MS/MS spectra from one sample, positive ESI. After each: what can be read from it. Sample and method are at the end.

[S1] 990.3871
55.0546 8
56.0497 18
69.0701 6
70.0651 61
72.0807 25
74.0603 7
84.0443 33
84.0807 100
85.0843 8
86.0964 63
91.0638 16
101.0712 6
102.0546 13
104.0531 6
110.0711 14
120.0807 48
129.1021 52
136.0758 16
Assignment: By mass alone: 136.0758 C8H10NO+, 129.1021 C6H13N2O+, 120.0807 C8H10N+, 110.0711 C5H8N3+, 102.0546 C4H8NO2+, 101.0712 C4H9N2O+, 86.0964 C5H12N+, 84.0807 C5H10N+, 84.0443 C4H6NO+, 74.0603 C3H8NO+, 72.0807 C4H10N+, 70.0651 C4H8N+, 69.0701 C5H9+, 56.0497 C3H6N+, 55.0546 C4H7+. Often a marker: 136.0758 (tyrosine immonium), 120.0807 (phenylalanine immonium), 86.0964 (leucine or isoleucine immonium); isomers are possible. Formula: undetermined. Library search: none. RT = 318 s

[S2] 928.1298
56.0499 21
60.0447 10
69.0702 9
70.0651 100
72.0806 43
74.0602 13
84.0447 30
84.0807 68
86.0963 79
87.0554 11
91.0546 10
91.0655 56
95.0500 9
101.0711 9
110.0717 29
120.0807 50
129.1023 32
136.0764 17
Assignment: By mass alone: 129.1023 C6H13N2O+, 120.0807 C8H10N+, 101.0711 C4H9N2O+, 91.0546 C7H7+, 87.0554 C3H7N2O+, 86.0963 C5H12N+, 84.0807 C5H10N+, 84.0447 C4H6NO+, 74.0602 C3H8NO+, 72.0806 C4H10N+, 70.0651 C4H8N+, 69.0702 C5H9+, 60.0447 C2H6NO+, 56.0499 C3H6N+. Often a marker: 120.0807 (phenylalanine immonium), 86.0963 (leucine or isoleucine immonium), 84.0807 (lysine or pipecolate immonium); isomers are possible. Formula: undetermined. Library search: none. RT = 319 s

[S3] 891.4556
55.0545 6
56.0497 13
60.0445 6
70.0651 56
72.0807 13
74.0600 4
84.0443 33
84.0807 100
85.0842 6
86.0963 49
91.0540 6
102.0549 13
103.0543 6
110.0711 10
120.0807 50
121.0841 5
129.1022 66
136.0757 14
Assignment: By mass alone: 136.0757 C8H10NO+, 129.1022 C6H13N2O+, 120.0807 C8H10N+, 110.0711 C5H8N3+, 103.0543 C8H7+, 102.0549 C4H8NO2+, 91.0540 C7H7+, 86.0963 C5H12N+, 84.0807 C5H10N+, 84.0443 C4H6NO+, 72.0807 C4H10N+, 70.0651 C4H8N+, 60.0445 C2H6NO+, 56.0497 C3H6N+, 55.0545 C4H7+. Often a marker: 120.0807 (phenylalanine immonium), 86.0963 (leucine or isoleucine immonium), 84.0807 (lysine or pipecolate immonium); isomers are possible. Formula: undetermined. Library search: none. RT = 319 s

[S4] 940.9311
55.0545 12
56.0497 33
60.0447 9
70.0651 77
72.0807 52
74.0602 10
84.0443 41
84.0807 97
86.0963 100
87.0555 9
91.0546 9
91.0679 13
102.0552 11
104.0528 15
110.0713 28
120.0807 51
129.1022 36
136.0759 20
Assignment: By mass alone: 136.0759 C8H10NO+, 129.1022 C6H13N2O+, 120.0807 C8H10N+, 110.0713 C5H8N3+, 102.0552 C4H8NO2+, 91.0546 C7H7+, 87.0555 C3H7N2O+, 86.0963 C5H12N+, 84.0807 C5H10N+, 84.0443 C4H6NO+, 74.0602 C3H8NO+, 72.0807 C4H10N+, 70.0651 C4H8N+, 60.0447 C2H6NO+, 56.0497 C3H6N+, 55.0545 C4H7+. Often a marker: 136.0759 (tyrosine immonium), 120.0807 (phenylalanine immonium), 110.0713 (histidine immonium); isomers are possible. Formula: undetermined. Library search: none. RT = 319 s

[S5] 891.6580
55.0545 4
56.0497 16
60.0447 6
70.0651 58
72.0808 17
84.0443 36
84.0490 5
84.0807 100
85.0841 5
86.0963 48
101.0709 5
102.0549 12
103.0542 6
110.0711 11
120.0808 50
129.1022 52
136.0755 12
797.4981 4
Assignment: By mass alone: 136.0755 C8H10NO+, 129.1022 C6H13N2O+, 120.0808 C8H10N+, 110.0711 C5H8N3+, 103.0542 C8H7+, 102.0549 C4H8NO2+, 101.0709 C4H9N2O+, 86.0963 C5H12N+, 84.0807 C5H10N+, 84.0443 C4H6NO+, 72.0808 C4H10N+, 70.0651 C4H8N+, 60.0447 C2H6NO+, 56.0497 C3H6N+. Often a marker: 120.0808 (phenylalanine immonium), 86.0963 (leucine or isoleucine immonium), 84.0807 (lysine or pipecolate immonium); isomers are possible. Formula: undetermined. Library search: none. RT = 319 s

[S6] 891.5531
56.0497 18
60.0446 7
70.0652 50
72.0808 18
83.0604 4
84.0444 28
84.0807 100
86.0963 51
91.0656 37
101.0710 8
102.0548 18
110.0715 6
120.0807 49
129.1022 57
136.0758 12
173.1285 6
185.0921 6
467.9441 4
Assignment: By mass alone: 173.1285 C8H17N2O2+, 136.0758 C8H10NO+, 129.1022 C6H13N2O+, 120.0807 C8H10N+, 110.0715 C5H8N3+, 102.0548 C4H8NO2+, 101.0710 C4H9N2O+, 86.0963 C5H12N+, 84.0807 C5H10N+, 84.0444 C4H6NO+, 72.0808 C4H10N+, 70.0652 C4H8N+, 60.0446 C2H6NO+, 56.0497 C3H6N+. Often a marker: 120.0807 (phenylalanine immonium), 86.0963 (leucine or isoleucine immonium), 84.0807 (lysine or pipecolate immonium); isomers are possible. Formula: undetermined. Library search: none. RT = 320 s

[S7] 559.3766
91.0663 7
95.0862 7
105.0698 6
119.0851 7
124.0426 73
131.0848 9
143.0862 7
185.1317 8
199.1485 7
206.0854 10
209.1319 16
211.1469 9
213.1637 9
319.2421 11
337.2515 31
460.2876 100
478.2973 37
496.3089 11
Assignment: Likely formula C29H51NO6S ([M+NH4]+, ion C29H55N2O6S+). Estimated probability 0.87. RT = 321 s.
Peak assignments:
  m/z 496.3089 C27H46NO5S+ loss of C2H9NO
  m/z 478.2973 C27H44NO4S+ loss of C2H11NO2
  m/z 460.2876 C27H42NO3S+ loss of C2H13NO3
  m/z 337.2515 C16H37N2O3S+
  m/z 319.2421 C16H35N2O2S+
  m/z 213.1637 C16H21+
  m/z 199.1485 C15H19+
  m/z 185.1317 C14H17+
  m/z 143.0862 C11H11+
  m/z 131.0848 C10H11+
  m/z 124.0426 C3H10NO2S+
  m/z 119.0851 C9H11+
  m/z 105.0698 C8H9+
  m/z 95.0862 C7H11+

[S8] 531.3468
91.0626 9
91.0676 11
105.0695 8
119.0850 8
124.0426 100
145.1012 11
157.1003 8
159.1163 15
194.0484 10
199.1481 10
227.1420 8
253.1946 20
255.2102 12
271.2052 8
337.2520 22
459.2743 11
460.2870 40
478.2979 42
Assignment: Tentatively CC(CCC(=O)NCCS(C)(=O)=O)C1CCC2C3C(O)CC4CC(O)CCC4(C)C3CC(O)C12C or a related isomer (C27H47NO6S, [M+NH4]+). Likely class: Steroids and steroid derivatives. A better scan would help confirm this. Estimated probability 0.51. RT = 321 s.
Peak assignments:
  m/z 478.2979 C27H44NO4S+ loss of 2 H2O + NH3
  m/z 460.2870 C27H42NO3S+ loss of H9NO3
  m/z 271.2052 C19H27O+
  m/z 255.2102 C19H27+
  m/z 253.1946 C19H25+
  m/z 227.1420 C16H19O+
  m/z 199.1481 C15H19+
  m/z 194.0484 C6H12NO4S+
  m/z 159.1163 C12H15+
  m/z 157.1003 C12H13+
  m/z 145.1012 C11H13+
  m/z 124.0426 C3H10NO2S+
  m/z 119.0850 C9H11+
  m/z 105.0695 C8H9+
Possible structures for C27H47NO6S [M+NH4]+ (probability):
  36% CC(CCC(=O)NCCS(C)(=O)=O)C1CCC2C3C(O)CC4CC(O)CCC4(C)C3CC(O)C12C
  64% not listed

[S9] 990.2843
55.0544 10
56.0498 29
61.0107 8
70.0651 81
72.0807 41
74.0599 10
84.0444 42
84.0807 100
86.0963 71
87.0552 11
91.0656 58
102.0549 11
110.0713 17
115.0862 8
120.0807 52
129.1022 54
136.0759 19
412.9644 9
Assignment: By mass alone: 136.0759 C8H10NO+, 129.1022 C6H13N2O+, 120.0807 C8H10N+, 115.0862 C5H11N2O+, 110.0713 C5H8N3+, 102.0549 C4H8NO2+, 87.0552 C3H7N2O+, 86.0963 C5H12N+, 84.0807 C5H10N+, 84.0444 C4H6NO+, 74.0599 C3H8NO+, 72.0807 C4H10N+, 70.0651 C4H8N+, 56.0498 C3H6N+, 55.0544 C4H7+. Often a marker: 136.0759 (tyrosine immonium), 120.0807 (phenylalanine immonium), 110.0713 (histidine immonium); isomers are possible. Formula: undetermined. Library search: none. RT = 321 s

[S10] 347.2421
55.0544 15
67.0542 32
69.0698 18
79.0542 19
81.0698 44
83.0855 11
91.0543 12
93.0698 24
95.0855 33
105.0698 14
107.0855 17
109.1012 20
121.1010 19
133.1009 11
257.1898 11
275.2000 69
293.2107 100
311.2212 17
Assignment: Likely formula C18H34O6 ([M+H]+, ion C18H35O6+). Estimated probability 0.98. RT = 323 s.
Peak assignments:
  m/z 311.2212 C18H31O4+ loss of 2 H2O
  m/z 293.2107 C18H29O3+ loss of 3 H2O
  m/z 275.2000 C18H27O2+ loss of H8O4
  m/z 257.1898 C18H25O+ loss of H10O5
  m/z 133.1009 C10H13+
  m/z 121.1010 C9H13+
  m/z 109.1012 C8H13+
  m/z 107.0855 C8H11+
  m/z 105.0698 C8H9+
  m/z 95.0855 C7H11+
  m/z 93.0698 C7H9+
  m/z 91.0543 C7H7+
  m/z 83.0855 C6H11+
  m/z 81.0698 C6H9+
  m/z 79.0542 C6H7+
  m/z 69.0698 C5H9+
  m/z 67.0542 C5H7+
  m/z 55.0544 C4H7+
Possible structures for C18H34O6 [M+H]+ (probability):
  30% Phloionic acid, O=C(O)CCCCCCCC(O)C(O)CCCCCCCC(=O)O
  70% not listed

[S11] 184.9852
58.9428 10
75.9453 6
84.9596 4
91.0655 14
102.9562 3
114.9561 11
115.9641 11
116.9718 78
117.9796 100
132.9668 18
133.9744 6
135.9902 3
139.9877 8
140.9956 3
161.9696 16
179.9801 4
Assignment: Reads as inorganic or metal-containing ion. Estimated probability 0.80. RT = 324 s

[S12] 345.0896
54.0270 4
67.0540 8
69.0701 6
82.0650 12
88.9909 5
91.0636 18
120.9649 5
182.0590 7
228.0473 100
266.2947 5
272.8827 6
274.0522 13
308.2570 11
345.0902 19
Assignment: Likely formula C17H16N2O4S ([M+H]+, ion C17H17N2O4S+). A better scan would help confirm this. Estimated probability 0.75. RT = 325 s.
Peak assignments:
  m/z 345.0902 C17H17N2O4S+ precursor
  m/z 274.0522 C14H12NO3S+ loss of C3H5NO
  m/z 228.0473 C13H10NOS+ loss of C4H7NO3
  m/z 182.0590 C12H8NO+ loss of C5H9NO3S
  m/z 82.0650 C5H8N+
  m/z 69.0701 C5H9+
  m/z 67.0540 C5H7+

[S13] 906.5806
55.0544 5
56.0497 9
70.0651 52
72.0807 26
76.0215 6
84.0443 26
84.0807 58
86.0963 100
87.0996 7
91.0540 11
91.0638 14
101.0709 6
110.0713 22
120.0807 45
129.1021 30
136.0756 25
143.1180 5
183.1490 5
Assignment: By mass alone: 143.1180 C7H15N2O+, 136.0756 C8H10NO+, 129.1021 C6H13N2O+, 120.0807 C8H10N+, 110.0713 C5H8N3+, 101.0709 C4H9N2O+, 91.0540 C7H7+, 86.0963 C5H12N+, 84.0807 C5H10N+, 84.0443 C4H6NO+, 72.0807 C4H10N+, 70.0651 C4H8N+, 56.0497 C3H6N+, 55.0544 C4H7+. Often a marker: 136.0756 (tyrosine immonium), 120.0807 (phenylalanine immonium), 110.0713 (histidine immonium); isomers are possible. Formula: undetermined. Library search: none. RT = 325 s

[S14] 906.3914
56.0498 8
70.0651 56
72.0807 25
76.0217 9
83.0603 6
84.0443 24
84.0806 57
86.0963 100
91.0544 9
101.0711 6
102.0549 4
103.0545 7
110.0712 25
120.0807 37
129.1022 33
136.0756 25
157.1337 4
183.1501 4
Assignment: By mass alone: 136.0756 C8H10NO+, 129.1022 C6H13N2O+, 120.0807 C8H10N+, 110.0712 C5H8N3+, 103.0545 C8H7+, 101.0711 C4H9N2O+, 91.0544 C7H7+, 86.0963 C5H12N+, 84.0806 C5H10N+, 84.0443 C4H6NO+, 83.0603 C4H7N2+, 72.0807 C4H10N+, 70.0651 C4H8N+, 56.0498 C3H6N+. Often a marker: 136.0756 (tyrosine immonium), 120.0807 (phenylalanine immonium), 110.0712 (histidine immonium); isomers are possible. Formula: undetermined. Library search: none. RT = 325 s

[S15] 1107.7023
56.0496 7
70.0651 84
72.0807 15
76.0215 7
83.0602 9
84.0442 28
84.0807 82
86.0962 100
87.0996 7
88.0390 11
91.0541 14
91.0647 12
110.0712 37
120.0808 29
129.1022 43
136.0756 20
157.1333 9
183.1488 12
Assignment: By mass alone: 157.1333 C8H17N2O+, 136.0756 C8H10NO+, 129.1022 C6H13N2O+, 120.0808 C8H10N+, 110.0712 C5H8N3+, 91.0541 C7H7+, 88.0390 C3H6NO2+, 86.0962 C5H12N+, 84.0807 C5H10N+, 84.0442 C4H6NO+, 83.0602 C4H7N2+, 72.0807 C4H10N+, 70.0651 C4H8N+, 56.0496 C3H6N+. Often a marker: 136.0756 (tyrosine immonium), 120.0808 (phenylalanine immonium), 110.0712 (histidine immonium); isomers are possible. Formula: undetermined. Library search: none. RT = 326 s

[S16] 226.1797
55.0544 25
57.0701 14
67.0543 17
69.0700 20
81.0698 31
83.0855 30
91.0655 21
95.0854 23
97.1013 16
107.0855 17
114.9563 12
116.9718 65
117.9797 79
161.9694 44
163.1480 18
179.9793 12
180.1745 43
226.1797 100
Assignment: Tentative composition C13H24NO2+. Estimated probability 0.81. RT = 327 s.
Peak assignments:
  m/z 226.1797 C13H24NO2+ precursor
  m/z 180.1745 C12H22N+ loss of CH2O2
  m/z 163.1480 C12H19+ loss of CH5NO2
  m/z 107.0855 C8H11+ loss of C5H13NO2
  m/z 97.1013 C7H13+ loss of C6H11NO2
  m/z 95.0854 C7H11+ loss of C6H13NO2
  m/z 83.0855 C6H11+ loss of C7H13NO2
  m/z 81.0698 C6H9+ loss of C7H15NO2
  m/z 69.0700 C5H9+ loss of C8H15NO2
  m/z 67.0543 C5H7+ loss of C8H17NO2
  m/z 57.0701 C4H9+ loss of C9H15NO2
  m/z 55.0544 C4H7+ loss of C9H17NO2
Possible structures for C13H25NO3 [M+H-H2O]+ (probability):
  11% 13-amino-13-oxotridecanoic acid, NC(=O)CCCCCCCCCCCC(=O)O (in silico)
  89% not listed

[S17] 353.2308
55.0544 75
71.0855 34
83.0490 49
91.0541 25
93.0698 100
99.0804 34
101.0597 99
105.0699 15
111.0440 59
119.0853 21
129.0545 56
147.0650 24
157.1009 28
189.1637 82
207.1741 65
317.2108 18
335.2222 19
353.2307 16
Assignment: Tentatively PGI2, CCCCCC(O)C=CC1C(O)CC2OC(=CCCCC(=O)O)CC21 or a related isomer (C20H32O5, [M+H]+). Estimated probability 0.53. RT = 328 s.
Peak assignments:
  m/z 353.2307 C20H33O5+ precursor
  m/z 335.2222 C20H31O4+ loss of H2O
  m/z 317.2108 C20H29O3+ loss of 2 H2O
  m/z 207.1741 C14H23O+ loss of C6H10O4
  m/z 189.1637 C14H21+ loss of C6H12O5
  m/z 157.1009 C12H13+ loss of C8H20O5
  m/z 147.0650 C6H11O4+
  m/z 129.0545 C6H9O3+
  m/z 119.0853 C9H11+
  m/z 111.0440 C6H7O2+
  m/z 105.0699 C8H9+
  m/z 101.0597 C5H9O2+
  m/z 99.0804 C6H11O+
  m/z 93.0698 C7H9+
  m/z 91.0541 C7H7+
  m/z 83.0490 C5H7O+
  m/z 71.0855 C5H11+
  m/z 55.0544 C4H7+
Possible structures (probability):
  30% 6-keto-PGF1a, CCCCCC(O)C=CC1C(O)CC(O)C1CC(=O)CCCCC(=O)O as [M+H-H2O]+
  19% PGI2, CCCCCC(O)C=CC1C(O)CC2OC(=CCCCC(=O)O)CC21 as [M+H]+
  51% not listed

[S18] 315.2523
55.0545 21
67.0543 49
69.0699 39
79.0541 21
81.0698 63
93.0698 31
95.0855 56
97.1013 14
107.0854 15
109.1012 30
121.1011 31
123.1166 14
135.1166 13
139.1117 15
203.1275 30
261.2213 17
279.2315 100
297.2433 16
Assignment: A weak lead: FA 18:1;O2, C18H34O4, [M+H]+. Estimated probability 0.55. RT = 330 s.
Peak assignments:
  m/z 297.2433 C18H33O3+ loss of H2O
  m/z 279.2315 C18H31O2+ loss of 2 H2O
  m/z 261.2213 C18H29O+ loss of 3 H2O
  m/z 203.1275 C10H19O4+ loss of C8H16
  m/z 139.1117 C9H15O+ loss of C9H20O3
  m/z 135.1166 C10H15+ loss of C8H20O4
  m/z 123.1166 C9H15+ loss of C9H20O4
  m/z 121.1011 C9H13+ loss of C9H22O4
  m/z 109.1012 C8H13+
  m/z 107.0854 C8H11+
  m/z 97.1013 C7H13+
  m/z 95.0855 C7H11+
  m/z 93.0698 C7H9+
  m/z 81.0698 C6H9+
  m/z 79.0541 C6H7+
  m/z 69.0699 C5H9+
  m/z 67.0543 C5H7+
  m/z 55.0545 C4H7+

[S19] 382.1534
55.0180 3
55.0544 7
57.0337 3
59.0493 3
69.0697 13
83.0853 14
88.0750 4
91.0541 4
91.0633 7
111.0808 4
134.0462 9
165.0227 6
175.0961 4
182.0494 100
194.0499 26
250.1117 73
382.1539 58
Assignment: [M+H]+ of C16H23N5O4S, probably CSc1nc(NCC=C(C)C)c2ncn(C3OC(CO)C(O)C3O)c2n1. Estimated probability 0.77. RT = 331 s.
Peak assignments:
  m/z 382.1539 C16H24N5O4S+ precursor
  m/z 250.1117 C11H16N5S+ loss of C5H8O4
  m/z 194.0499 C7H8N5S+ loss of C9H16O4
  m/z 182.0494 C6H8N5S+
  m/z 165.0227 C6H5N4S+
  m/z 134.0462 C5H4N5+
  m/z 111.0808 C7H11O+
  m/z 83.0853 C6H11+
  m/z 69.0697 C5H9+
  m/z 55.0544 C4H7+
Possible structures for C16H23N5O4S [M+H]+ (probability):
  77% CSc1nc(NCC=C(C)C)c2ncn(C3OC(CO)C(O)C3O)c2n1
  23% not listed

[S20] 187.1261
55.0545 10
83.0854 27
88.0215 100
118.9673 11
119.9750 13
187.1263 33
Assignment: [M+H]+ of C9H18N2S, probably 3-cyclohexyl-1,1-dimethylthiourea, CN(C)C(=S)NC1CCCCC1. Estimated probability 0.74. RT = 332 s.
Peak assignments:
  m/z 187.1263 C9H19N2S+ precursor
  m/z 88.0215 C3H6NS+ loss of C6H13N
  m/z 83.0854 C6H11+ loss of C3H8N2S
  m/z 55.0545 C4H7+ loss of C5H12N2S
Possible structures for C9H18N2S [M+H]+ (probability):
  74% 3-cyclohexyl-1,1-dimethylthiourea, CN(C)C(=S)NC1CCCCC1
  26% not listed

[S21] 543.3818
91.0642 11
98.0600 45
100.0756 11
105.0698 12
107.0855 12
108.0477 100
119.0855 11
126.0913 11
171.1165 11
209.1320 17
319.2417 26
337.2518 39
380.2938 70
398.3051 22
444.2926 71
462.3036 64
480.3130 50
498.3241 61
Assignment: Likely formula C29H51NO5S ([M+NH4]+, ion C29H55N2O5S+). Likely class: Steroids and steroid derivatives. Estimated probability 0.71. RT = 334 s.
Peak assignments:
  m/z 498.3241 C27H48NO5S+ loss of C2H7N
  m/z 480.3130 C27H46NO4S+ loss of C2H9NO
  m/z 462.3036 C27H44NO3S+ loss of C2H11NO2
  m/z 444.2926 C27H42NO2S+ loss of C2H13NO3
  m/z 398.3051 C26H40NO2+ loss of C3H15NO3S
  m/z 380.2938 C26H38NO+ loss of C3H17NO4S
  m/z 337.2518 C16H37N2O3S+
  m/z 319.2417 C16H35N2O2S+
  m/z 171.1165 C13H15+
  m/z 126.0913 C7H12NO+
  m/z 119.0855 C9H11+
  m/z 108.0477 C3H10NOS+
  m/z 107.0855 C8H11+
  m/z 105.0698 C8H9+
  m/z 100.0756 C5H10NO+
  m/z 98.0600 C5H8NO+

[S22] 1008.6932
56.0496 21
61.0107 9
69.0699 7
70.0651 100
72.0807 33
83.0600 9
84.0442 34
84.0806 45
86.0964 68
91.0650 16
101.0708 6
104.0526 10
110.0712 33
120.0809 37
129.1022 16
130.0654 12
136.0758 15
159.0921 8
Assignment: By mass alone: 159.0921 C10H11N2+, 136.0758 C8H10NO+, 130.0654 C9H8N+, 129.1022 C6H13N2O+, 120.0809 C8H10N+, 110.0712 C5H8N3+, 101.0708 C4H9N2O+, 86.0964 C5H12N+, 84.0806 C5H10N+, 84.0442 C4H6NO+, 83.0600 C4H7N2+, 72.0807 C4H10N+, 70.0651 C4H8N+, 69.0699 C5H9+, 56.0496 C3H6N+. Often a marker: 136.0758 (tyrosine immonium), 120.0809 (phenylalanine immonium), 110.0712 (histidine immonium); isomers are possible. Formula: undetermined. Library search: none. RT = 335 s

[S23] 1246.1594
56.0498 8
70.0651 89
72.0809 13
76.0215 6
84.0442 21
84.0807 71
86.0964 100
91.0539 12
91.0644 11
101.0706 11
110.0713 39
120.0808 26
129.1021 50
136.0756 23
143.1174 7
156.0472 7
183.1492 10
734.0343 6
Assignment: By mass alone: 136.0756 C8H10NO+, 129.1021 C6H13N2O+, 120.0808 C8H10N+, 110.0713 C5H8N3+, 101.0706 C4H9N2O+, 91.0539 C7H7+, 86.0964 C5H12N+, 84.0807 C5H10N+, 84.0442 C4H6NO+, 72.0809 C4H10N+, 70.0651 C4H8N+, 56.0498 C3H6N+. Often a marker: 136.0756 (tyrosine immonium), 120.0808 (phenylalanine immonium), 110.0713 (histidine immonium); isomers are possible. Formula: undetermined. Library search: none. RT = 336 s

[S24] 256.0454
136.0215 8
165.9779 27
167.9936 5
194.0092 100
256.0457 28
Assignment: [M+H]+ of C11H13NO2S2, probably 2-[2-(1,3-benzothiazol-2-ylsulfanyl)ethoxy]ethanol, OCCOCCSc1nc2ccccc2s1. Estimated probability 0.79. RT = 336 s.
Peak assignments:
  m/z 256.0457 C11H14NO2S2+ precursor
  m/z 194.0092 C9H8NS2+ loss of C2H6O2
  m/z 167.9936 C7H6NS2+ loss of C4H8O2
  m/z 165.9779 C7H4NS2+ loss of C4H10O2
  m/z 136.0215 C7H6NS+ loss of C4H8O2S
Possible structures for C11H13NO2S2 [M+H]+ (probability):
  79% 2-[2-(1,3-benzothiazol-2-ylsulfanyl)ethoxy]ethanol, OCCOCCSc1nc2ccccc2s1
  21% not listed

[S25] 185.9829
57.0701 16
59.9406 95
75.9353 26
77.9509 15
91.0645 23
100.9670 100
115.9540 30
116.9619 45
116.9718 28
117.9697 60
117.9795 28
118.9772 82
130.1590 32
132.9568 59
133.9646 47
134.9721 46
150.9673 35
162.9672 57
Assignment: Reads as inorganic or metal-containing ion. Estimated probability 0.80. RT = 339 s

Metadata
Source: Mus musculus
MS platform: Q Exactive
Genotype: Baat knockout
Extract: 70% methanol
Material: cecum
Study: BAAT knockout mouse metabolome
